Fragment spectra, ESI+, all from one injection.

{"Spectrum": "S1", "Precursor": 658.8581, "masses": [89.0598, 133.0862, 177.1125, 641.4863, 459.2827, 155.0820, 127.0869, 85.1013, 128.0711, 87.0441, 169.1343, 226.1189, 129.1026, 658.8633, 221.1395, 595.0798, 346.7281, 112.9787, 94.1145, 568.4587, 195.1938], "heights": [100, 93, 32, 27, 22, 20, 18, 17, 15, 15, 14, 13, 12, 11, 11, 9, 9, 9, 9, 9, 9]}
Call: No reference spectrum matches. Formula: undetermined. Fragments with one fitting formula: 169.1343 C9H17N2O+, 155.0820 C7H11N2O2+, 133.0862 C6H13O3+, 129.1026 C6H13N2O+, 128.0711 C6H10NO2+, 127.0869 C6H11N2O+, 89.0598 C4H9O2+, 87.0441 C4H7O2+, 85.1013 C6H13+. Possible markers: 133.0862 (polyethylene glycol unit), 89.0598 (polyethylene glycol unit). The spectrum may be mixed. Observed at 1.6 min. CE 35.

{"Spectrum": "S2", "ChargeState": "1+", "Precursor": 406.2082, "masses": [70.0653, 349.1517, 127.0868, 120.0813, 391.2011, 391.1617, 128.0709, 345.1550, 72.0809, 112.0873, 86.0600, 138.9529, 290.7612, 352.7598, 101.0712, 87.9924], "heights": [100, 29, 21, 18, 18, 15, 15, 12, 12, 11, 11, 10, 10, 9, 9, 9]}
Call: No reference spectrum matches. Formula: undetermined. Fragments with one fitting formula: 128.0709 C6H10NO2+, 127.0868 C6H11N2O+, 120.0813 C8H10N+, 112.0873 C5H10N3+, 101.0712 C4H9N2O+, 86.0600 C4H8NO+, 72.0809 C4H10N+, 70.0653 C4H8N+. Possible markers: 120.0813 (phenylalanine immonium), 70.0653 (proline immonium). Observed at 1.7 min. CE 35.

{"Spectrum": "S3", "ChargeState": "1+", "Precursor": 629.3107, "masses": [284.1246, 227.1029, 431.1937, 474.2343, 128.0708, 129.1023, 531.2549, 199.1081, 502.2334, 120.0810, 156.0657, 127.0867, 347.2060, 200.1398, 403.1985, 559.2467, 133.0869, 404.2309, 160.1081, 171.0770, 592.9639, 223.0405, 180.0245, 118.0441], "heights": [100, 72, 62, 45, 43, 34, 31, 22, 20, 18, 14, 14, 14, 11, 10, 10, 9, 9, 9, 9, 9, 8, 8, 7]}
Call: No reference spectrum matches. Formula: undetermined. Fragments with one fitting formula: 171.0770 C7H11N2O3+, 160.1081 C6H14N3O2+, 156.0657 C7H10NO3+, 129.1023 C6H13N2O+, 128.0708 C6H10NO2+, 127.0867 C6H11N2O+, 120.0810 C8H10N+. Possible markers: 120.0810 (phenylalanine immonium). Observed at 1.7 min. CE 35.

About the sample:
Source: Homo sapiens
Instrument: Obitrap ID-X Tribrid
Clinical group: deceased body donor
Decomposition stage: Fresh
Material: tibial bone
Time: 2-10 days (fresh, pre-placement)
Method: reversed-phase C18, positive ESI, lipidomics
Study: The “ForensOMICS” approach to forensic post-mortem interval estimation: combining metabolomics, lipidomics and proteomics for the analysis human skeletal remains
